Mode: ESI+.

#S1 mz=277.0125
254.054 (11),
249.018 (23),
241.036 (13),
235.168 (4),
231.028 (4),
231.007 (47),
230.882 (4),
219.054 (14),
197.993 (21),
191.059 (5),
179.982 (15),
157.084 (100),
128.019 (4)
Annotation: Mass differences fit CO to 249.018, HCl to 241.036, CH2O2 to 231.007. Formula: undetermined. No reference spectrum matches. Retention 40 s.

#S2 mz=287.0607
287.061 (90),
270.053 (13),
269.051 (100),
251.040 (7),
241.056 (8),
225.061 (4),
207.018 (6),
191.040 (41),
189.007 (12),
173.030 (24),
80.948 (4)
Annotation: Mass differences fit H2O to 269.051. Formula: undetermined. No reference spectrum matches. Retention 28 s.

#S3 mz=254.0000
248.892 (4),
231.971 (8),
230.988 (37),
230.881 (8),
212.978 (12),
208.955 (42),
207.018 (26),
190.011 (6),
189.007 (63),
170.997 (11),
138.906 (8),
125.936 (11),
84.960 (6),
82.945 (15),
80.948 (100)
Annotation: Reads as inorganic or metal-containing ion. Retention 26 s.

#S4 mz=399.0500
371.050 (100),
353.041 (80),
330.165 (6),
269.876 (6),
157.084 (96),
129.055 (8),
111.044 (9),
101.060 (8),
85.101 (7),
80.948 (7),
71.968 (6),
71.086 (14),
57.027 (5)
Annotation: By mass alone: 129.055 C6H9O3+, 85.101 C6H13+, 71.086 C5H11+. Formula: undetermined. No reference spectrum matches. Retention 42 s.

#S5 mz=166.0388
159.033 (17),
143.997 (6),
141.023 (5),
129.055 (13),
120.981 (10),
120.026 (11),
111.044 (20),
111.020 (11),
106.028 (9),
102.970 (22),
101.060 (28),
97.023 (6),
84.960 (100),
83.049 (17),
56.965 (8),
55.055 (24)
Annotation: Mass differences fit C2H7N to 120.981. By mass alone: 101.060 C5H9O2+. Formula: undetermined. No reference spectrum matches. Retention 48 s.

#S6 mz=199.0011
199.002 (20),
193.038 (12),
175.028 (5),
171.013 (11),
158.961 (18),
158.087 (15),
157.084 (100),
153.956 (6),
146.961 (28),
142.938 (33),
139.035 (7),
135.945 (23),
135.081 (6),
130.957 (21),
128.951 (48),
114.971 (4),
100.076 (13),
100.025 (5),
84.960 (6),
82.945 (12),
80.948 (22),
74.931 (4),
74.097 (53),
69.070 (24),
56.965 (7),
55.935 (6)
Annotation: Mass differences fit C4H8 to 142.938. Formula: undetermined. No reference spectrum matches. Retention 39 s.

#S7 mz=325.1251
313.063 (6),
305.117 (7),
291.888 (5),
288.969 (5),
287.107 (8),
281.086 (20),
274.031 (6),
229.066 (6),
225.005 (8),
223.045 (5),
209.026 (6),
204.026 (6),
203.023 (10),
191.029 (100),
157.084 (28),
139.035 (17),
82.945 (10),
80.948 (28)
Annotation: Tentative composition C14H22NaO7+. Another ion of the same compound would help confirm this. Much of the strong signal is not assigned to this ion. Retention 42 s.

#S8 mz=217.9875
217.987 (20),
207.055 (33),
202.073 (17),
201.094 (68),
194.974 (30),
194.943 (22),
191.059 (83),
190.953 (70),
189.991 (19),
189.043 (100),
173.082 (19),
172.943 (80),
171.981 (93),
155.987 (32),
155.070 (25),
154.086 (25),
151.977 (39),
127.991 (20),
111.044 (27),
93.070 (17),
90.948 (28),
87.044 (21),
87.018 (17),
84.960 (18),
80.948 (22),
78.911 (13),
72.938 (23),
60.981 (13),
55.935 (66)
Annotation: Mass differences fit CH2O2 to 171.981, C6H10O5 to 55.935. Formula: undetermined. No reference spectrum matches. Retention 49 s.

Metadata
Source given for the study: environmental samples
Acquired on: Q Exactive
Preparation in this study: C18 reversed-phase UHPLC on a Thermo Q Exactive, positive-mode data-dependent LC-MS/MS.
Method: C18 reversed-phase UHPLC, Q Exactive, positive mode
Data set: EMP 500 Metabolomics
